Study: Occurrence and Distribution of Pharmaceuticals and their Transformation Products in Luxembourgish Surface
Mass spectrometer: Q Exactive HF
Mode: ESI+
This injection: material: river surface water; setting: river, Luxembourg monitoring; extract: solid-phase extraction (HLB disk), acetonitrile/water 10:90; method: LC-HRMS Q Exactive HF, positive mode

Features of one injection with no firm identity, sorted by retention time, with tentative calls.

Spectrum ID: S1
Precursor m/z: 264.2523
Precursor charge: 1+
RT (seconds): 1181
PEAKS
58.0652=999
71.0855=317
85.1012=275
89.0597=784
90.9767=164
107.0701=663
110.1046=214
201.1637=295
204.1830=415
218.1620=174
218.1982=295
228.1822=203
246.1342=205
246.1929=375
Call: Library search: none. No formula scored well. Low-mass fragments fit 107.0701 C4H11O3+, 58.0652 C3H8N+.

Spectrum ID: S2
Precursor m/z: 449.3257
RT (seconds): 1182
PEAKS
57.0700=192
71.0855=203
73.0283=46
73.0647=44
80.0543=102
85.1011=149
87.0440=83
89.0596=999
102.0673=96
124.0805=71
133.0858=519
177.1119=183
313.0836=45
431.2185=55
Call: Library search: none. No formula scored well. Low-mass fragments fit 89.0596 C4H9O2+, 87.0440 C4H7O2+, 85.1011 C6H13+, 71.0855 C5H11+, 57.0700 C4H9+.

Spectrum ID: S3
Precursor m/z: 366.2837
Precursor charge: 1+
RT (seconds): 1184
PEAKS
57.0700=100 = C4H9+
59.0493=101 = C3H7O+
71.0856=158 = C5H11+
77.0597=215 = C3H9O2+
85.1012=111 = C6H13+
87.0441=348 = C4H7O2+
89.0597=205 = C4H9O2+
103.0390=340 = C4H7O3+
103.0753=107 = C5H11O2+
163.0964=999 = C7H15O4+
191.0912=180 = C8H15O5+
209.1017=250 = C8H17O6+
240.0275=203
348.2042=97
Call: [M+NH4]+ of C18H36O6; a weak lead is 2-[2-[2-(2-decoxyethoxy)ethoxy]ethoxy]acetic acid, CCCCCCCCCCOCCOCCOCCOCC(=O)O or something close to it. Class: Carboxylic acids and derivatives. Confidence 0.50.
Possible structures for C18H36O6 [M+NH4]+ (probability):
  2-[2-[2-(2-decoxyethoxy)ethoxy]ethoxy]acetic acid, CCCCCCCCCCOCCOCCOCCOCC(=O)O: 44%
  not listed: 56%

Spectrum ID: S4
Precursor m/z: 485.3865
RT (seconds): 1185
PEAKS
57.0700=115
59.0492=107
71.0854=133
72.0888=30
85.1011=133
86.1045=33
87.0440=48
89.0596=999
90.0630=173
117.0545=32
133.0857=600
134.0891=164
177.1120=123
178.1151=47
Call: [M+NH4]+ of C24H50O8; a weak lead is CCCCCCCCCCOCCOCCOCCOCCOCCOCCOCCO or something close to it. Class: Organooxygen compounds. What was isolated is the M+1 isotope of that ion. Confidence 0.55.

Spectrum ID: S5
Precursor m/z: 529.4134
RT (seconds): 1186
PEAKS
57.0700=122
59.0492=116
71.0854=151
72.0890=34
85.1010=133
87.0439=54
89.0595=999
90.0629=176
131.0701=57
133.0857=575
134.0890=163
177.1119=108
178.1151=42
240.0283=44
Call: Tentative composition C26H58NO9+. What was isolated is the M+1 isotope of that ion. Confidence 0.67.

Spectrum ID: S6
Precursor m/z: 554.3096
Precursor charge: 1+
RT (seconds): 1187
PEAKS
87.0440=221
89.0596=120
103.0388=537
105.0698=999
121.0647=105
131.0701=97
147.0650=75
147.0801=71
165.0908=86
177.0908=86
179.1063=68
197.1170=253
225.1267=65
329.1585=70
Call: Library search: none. Tentative formulas, best first: C32H44NO7+ (score 0.27, explains 100%). Low-mass fragments fit 105.0698 C8H9+, 103.0388 C4H7O3+, 89.0596 C4H9O2+, 87.0440 C4H7O2+.

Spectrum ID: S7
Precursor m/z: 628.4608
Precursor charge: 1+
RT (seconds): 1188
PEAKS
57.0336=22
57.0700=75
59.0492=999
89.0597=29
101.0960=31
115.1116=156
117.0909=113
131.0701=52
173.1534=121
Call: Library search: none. Tentative formulas, best first: C31H66NO11+ (score 0.09, explains 100%). Low-mass fragments fit 59.0492 C3H7O+, 57.0700 C4H9+.

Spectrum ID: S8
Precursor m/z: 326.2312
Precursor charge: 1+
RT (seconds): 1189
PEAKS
57.0700=999 = C4H9+
79.9970=31
103.0388=524 = C4H7O3+
113.1325=49 = C8H17+
121.0647=42 = C8H9O+
151.0752=418 = C9H11O2+
197.0808=341 = C10H13O4+
216.8386=38
280.2150=38
289.2617=33
308.1718=48
308.2076=75
311.7121=31
Call: Ion C18H32NO4+, likely [M+NH4]+ of C18H28O4; structure open. Confidence 0.82.
Possible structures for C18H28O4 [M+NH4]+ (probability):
  CC(C)(C)CC(C)(C)c1ccc(OCCOCC(=O)O)cc1: 22%
  not listed: 78%
